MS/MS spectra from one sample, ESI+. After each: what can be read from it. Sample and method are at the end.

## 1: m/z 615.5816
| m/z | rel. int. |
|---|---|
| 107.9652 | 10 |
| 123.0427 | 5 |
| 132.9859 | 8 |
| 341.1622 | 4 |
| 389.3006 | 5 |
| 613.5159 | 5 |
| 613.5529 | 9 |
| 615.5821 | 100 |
Reads as inorganic or metal-containing ion. Retention time: 11.7 min.

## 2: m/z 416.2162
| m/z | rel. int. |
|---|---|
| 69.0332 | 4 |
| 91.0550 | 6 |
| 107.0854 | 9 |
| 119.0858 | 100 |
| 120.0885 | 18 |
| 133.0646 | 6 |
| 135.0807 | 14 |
Fragments with one fitting formula: 135.0807 C9H11O+, 119.0858 C9H11+, 107.0854 C8H11+. Retention time: 6.5 min.

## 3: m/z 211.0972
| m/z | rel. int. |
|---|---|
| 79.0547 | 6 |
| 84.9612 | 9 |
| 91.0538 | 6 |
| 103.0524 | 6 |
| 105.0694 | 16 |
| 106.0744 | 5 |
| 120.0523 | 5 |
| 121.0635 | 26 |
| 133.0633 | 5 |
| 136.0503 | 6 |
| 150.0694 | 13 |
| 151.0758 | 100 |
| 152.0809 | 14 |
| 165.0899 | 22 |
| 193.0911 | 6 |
Mass differences fit C2H4O2 to 151.0758. Candidate ion formulas, none certain: C11H15O4+ (35% of fragment height). Top candidate: [M+H]+ of C11H14O4. If C11H15O4+: assigned ions: 151.0758 C9H11O2+, 105.0694 C8H9+, 91.0538 C7H7+, 79.0547 C6H7+. Retention time: 4.7 min.

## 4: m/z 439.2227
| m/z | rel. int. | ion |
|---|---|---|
| 105.0676 | 4 |  |
| 119.0857 | 3 | C9H11+ |
| 121.1024 | 6 |  |
| 133.1006 | 5 | C10H13+ |
| 142.0765 | 3 |  |
| 145.1000 | 3 |  |
| 147.1162 | 5 | C11H15+ |
| 149.0958 | 6 | C10H13O+ |
| 153.0496 | 3 |  |
| 155.0105 | 6 |  |
| 157.1014 | 4 | C12H13+ |
| 161.1349 | 5 |  |
| 171.1142 | 7 |  |
| 175.1474 | 6 | C13H19+ |
| 176.9913 | 43 |  |
| 185.1356 | 4 |  |
| 189.1649 | 9 | C14H21+ |
| 194.9999 | 3 |  |
| 199.1483 | 7 | C15H19+ |
| 203.0518 | 3 |  |
| 203.1812 | 5 |  |
| 231.1766 | 3 |  |
| 243.2091 | 4 |  |
| 245.2300 | 3 |  |
| 269.2260 | 9 | C20H29+ |
| 287.2365 | 17 | C20H31O+ |
| 339.2892 | 3 |  |
| 439.2215 | 100 | precursor |
Tentative composition C21H37NaO6P+. Retention time: 7.6 min.

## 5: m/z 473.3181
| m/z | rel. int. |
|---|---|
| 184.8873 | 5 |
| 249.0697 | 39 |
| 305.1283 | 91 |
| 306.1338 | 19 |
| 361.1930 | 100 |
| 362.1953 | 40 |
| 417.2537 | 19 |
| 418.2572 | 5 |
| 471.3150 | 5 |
Ion C29H46O3P+, likely [M+H]+ of C29H45O3P; structure open. Retention time: 9.7 min.

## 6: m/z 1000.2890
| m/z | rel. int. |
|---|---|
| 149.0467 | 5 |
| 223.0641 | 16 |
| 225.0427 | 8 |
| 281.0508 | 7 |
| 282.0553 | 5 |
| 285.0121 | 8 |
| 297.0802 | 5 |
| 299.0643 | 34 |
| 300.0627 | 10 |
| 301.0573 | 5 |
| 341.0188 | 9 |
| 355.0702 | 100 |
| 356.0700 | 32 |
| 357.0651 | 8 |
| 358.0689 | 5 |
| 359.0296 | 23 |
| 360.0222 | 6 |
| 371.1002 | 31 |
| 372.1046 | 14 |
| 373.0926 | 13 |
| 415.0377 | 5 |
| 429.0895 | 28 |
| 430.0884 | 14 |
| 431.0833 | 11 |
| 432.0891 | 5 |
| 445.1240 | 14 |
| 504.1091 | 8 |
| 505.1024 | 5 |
Reads as siloxane background ion. Retention time: 11.9 min.

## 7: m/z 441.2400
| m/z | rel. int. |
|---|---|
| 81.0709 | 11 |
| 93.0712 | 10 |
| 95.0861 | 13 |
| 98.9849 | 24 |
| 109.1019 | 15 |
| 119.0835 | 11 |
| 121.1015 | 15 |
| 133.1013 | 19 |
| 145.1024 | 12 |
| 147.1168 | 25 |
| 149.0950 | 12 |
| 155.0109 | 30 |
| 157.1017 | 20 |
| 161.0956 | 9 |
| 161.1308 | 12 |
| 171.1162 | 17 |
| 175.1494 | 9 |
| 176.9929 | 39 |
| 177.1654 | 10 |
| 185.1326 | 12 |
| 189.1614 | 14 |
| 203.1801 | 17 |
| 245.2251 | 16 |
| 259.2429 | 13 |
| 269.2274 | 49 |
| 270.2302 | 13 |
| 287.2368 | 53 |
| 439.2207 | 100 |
Fragments with one fitting formula: 157.1017 C12H13+, 147.1168 C11H15+, 133.1013 C10H13+, 121.1015 C9H13+, 109.1019 C8H13+, 95.0861 C7H11+. Retention time: 7.5 min.

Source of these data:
Source: Homo sapiens
Instrument: maXis
This injection: material: blood plasma; clinical group: HIV+, Lifetime MDD; mdd onset: Before HIV
Title: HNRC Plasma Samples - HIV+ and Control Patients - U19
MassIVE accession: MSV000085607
